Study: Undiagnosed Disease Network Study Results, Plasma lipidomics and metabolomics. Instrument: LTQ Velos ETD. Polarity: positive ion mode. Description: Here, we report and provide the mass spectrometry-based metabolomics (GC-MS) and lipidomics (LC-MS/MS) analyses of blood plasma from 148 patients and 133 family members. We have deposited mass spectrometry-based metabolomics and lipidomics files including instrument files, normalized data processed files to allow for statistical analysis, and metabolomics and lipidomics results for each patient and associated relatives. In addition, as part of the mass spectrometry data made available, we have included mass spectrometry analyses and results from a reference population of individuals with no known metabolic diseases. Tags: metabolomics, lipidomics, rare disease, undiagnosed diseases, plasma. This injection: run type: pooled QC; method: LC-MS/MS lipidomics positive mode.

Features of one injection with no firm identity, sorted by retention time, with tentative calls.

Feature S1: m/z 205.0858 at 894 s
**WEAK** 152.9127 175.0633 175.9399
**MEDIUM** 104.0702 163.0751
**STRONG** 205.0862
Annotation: Best ion formula, uncertain: C12H13O3+. This scan alone may not settle the call.

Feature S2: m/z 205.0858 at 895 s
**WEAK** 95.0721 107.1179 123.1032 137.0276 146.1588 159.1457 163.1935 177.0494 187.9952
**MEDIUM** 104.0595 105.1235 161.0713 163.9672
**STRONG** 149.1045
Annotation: Composition C12H13O3+; not identified further. This scan alone may not settle the call. Some main peaks are unassigned, so the spectrum may be mixed.

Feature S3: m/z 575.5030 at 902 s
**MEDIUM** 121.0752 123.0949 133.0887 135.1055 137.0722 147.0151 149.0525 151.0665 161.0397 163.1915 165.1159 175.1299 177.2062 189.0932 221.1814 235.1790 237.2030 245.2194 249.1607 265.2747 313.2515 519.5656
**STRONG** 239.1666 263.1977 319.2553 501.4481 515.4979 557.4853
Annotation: Composition C37H67O4+; not identified further. This scan alone may not settle the call. Some main peaks are unassigned, so the spectrum may be mixed.

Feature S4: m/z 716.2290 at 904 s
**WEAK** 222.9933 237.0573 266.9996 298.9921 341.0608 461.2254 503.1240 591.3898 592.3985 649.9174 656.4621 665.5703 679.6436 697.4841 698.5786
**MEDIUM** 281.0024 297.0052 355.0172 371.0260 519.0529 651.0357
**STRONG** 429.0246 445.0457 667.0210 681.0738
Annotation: Reads as siloxane background ion. This scan alone may not settle the call.

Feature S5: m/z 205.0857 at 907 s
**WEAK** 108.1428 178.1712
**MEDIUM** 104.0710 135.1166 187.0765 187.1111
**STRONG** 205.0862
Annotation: Composition C12H13O3+; not identified further. This scan alone may not settle the call.

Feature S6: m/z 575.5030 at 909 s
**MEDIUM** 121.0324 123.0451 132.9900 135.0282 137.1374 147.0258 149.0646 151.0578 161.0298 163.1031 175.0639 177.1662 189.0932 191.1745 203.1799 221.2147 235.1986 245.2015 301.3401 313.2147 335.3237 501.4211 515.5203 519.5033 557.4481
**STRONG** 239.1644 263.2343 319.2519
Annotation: Best ion formula, uncertain: C37H67O4+. Some main peaks are unassigned, so the spectrum may be mixed.

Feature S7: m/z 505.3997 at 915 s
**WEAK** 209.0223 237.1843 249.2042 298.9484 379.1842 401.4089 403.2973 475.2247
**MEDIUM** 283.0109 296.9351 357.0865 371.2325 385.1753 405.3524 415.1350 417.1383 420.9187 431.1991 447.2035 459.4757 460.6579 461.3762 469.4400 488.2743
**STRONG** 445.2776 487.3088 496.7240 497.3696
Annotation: Best ion formula, uncertain: C30H53N2O4+. This scan alone may not settle the call. Some main peaks are unassigned, so the spectrum may be mixed.

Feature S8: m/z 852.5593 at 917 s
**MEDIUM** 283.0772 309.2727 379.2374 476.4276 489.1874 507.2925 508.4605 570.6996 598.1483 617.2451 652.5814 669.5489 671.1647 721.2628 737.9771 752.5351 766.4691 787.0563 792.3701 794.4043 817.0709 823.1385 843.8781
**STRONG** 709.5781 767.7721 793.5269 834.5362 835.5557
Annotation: Best ion formula, uncertain: C43H83NO13P+. Another ion of the same compound would help confirm this.

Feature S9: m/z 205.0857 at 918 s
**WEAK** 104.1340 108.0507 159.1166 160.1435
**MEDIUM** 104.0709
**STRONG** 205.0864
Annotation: Best ion formula, uncertain: C12H13O3+.

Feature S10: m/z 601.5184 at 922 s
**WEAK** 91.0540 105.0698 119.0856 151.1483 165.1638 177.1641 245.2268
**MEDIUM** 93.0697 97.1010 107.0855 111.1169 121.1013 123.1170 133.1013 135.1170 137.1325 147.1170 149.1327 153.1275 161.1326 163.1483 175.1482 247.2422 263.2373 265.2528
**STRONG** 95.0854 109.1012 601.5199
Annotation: Likely formula C39H70O5 ([M+H-H2O]+, ion C39H69O4+).
Peaks:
- 601.5199 C39H69O4+ precursor
- 265.2528 C18H33O+
- 263.2373 C18H31O+
- 247.2422 C18H31+
- 245.2268 C18H29+
- 177.1641 C13H21+
- 175.1482 C13H19+
- 165.1638 C12H21+
- 163.1483 C12H19+
- 161.1326 C12H17+
- 153.1275 C10H17O+
- 151.1483 C11H19+
- 149.1327 C11H17+
- 147.1170 C11H15+
- 137.1325 C10H17+
- 135.1170 C10H15+
- 133.1013 C10H13+
- 123.1170 C9H15+
- 121.1013 C9H13+
- 119.0856 C9H11+
- 111.1169 C8H15+
- 109.1012 C8H13+
- 107.0855 C8H11+
- 105.0698 C8H9+
- 97.1010 C7H13+
- 95.0854 C7H11+
- 93.0697 C7H9+
- 91.0540 C7H7+

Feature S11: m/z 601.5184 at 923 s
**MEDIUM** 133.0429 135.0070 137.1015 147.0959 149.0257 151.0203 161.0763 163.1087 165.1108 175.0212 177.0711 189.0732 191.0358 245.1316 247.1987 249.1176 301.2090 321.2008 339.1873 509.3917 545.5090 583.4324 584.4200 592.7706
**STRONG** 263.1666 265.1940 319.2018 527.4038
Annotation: Best ion formula, uncertain: C39H69O4+. This scan alone may not settle the call.

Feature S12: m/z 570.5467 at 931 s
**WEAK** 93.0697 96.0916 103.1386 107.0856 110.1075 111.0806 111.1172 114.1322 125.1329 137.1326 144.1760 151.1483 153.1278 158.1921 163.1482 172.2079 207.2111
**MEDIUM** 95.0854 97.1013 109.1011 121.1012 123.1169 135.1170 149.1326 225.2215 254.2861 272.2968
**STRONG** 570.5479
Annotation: Low-mass fragments fit 163.1482 C12H19+, 153.1278 C10H17O+, 151.1483 C11H19+, 149.1326 C11H17+, 137.1326 C10H17+, 135.1170 C10H15+, 125.1329 C9H17+, 123.1169 C9H15+, 121.1012 C9H13+, 111.1172 C8H15+, 109.1011 C8H13+, 107.0856 C8H11+, 97.1013 C7H13+, 95.0854 C7H11+, 93.0697 C7H9+.

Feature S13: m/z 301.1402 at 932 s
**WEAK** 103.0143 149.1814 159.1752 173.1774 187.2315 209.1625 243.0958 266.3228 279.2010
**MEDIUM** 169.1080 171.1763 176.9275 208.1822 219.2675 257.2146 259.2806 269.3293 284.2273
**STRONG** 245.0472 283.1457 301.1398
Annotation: Composition C16H22NaO4+; not identified further. Another ion of the same compound would help confirm this.

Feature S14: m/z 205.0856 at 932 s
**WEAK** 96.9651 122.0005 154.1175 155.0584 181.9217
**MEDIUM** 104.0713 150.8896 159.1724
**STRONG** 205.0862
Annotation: Best ion formula, uncertain: C12H13O3+.

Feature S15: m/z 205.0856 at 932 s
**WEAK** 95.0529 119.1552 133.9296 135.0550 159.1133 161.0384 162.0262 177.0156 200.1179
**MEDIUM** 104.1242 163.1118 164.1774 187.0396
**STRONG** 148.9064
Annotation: Composition C12H13O3+; not identified further. This scan alone may not settle the call. Some main peaks are unassigned, so the spectrum may be mixed.

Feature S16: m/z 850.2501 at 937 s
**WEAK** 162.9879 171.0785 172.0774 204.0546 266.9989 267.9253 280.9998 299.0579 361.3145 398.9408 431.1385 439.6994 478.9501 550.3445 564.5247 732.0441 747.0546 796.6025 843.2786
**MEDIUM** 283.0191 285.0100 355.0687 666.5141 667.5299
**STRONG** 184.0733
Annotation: Reads as siloxane background ion. This scan alone may not settle the call.

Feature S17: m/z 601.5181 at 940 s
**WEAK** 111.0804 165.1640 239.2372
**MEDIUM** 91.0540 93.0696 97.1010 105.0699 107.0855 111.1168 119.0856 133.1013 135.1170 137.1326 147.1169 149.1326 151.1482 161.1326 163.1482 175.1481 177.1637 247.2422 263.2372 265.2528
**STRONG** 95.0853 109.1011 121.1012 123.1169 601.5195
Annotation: Likely formula C39H70O5 ([M+H-H2O]+, ion C39H69O4+).
Peaks:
- 601.5195 C39H69O4+ precursor
- 265.2528 C18H33O+
- 263.2372 C18H31O+
- 247.2422 C18H31+
- 239.2372 C16H31O+
- 177.1637 C13H21+
- 175.1481 C13H19+
- 165.1640 C12H21+
- 163.1482 C12H19+
- 161.1326 C12H17+
- 151.1482 C11H19+
- 149.1326 C11H17+
- 147.1169 C11H15+
- 137.1326 C10H17+
- 135.1170 C10H15+
- 133.1013 C10H13+
- 123.1169 C9H15+
- 121.1012 C9H13+
- 119.0856 C9H11+
- 111.1168 C8H15+
- 111.0804 C7H11O+
- 109.1011 C8H13+
- 107.0855 C8H11+
- 105.0699 C8H9+
- 97.1010 C7H13+
- 95.0853 C7H11+
- 93.0696 C7H9+
- 91.0540 C7H7+

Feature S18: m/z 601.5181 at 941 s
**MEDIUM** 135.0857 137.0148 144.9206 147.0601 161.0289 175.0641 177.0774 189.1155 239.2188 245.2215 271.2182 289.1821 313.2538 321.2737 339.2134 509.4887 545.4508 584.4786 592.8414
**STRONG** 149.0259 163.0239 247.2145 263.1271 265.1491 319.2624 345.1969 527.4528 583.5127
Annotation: Best ion formula, uncertain: C39H69O4+. Some main peaks are unassigned, so the spectrum may be mixed.

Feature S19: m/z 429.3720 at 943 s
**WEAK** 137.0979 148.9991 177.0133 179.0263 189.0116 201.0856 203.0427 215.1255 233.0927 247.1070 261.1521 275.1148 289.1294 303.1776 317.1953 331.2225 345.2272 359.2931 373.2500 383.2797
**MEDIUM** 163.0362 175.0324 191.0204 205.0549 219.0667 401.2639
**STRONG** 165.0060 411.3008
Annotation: Composition C29H49O2+; not identified further. This scan alone may not settle the call. Some main peaks are unassigned, so the spectrum may be mixed.
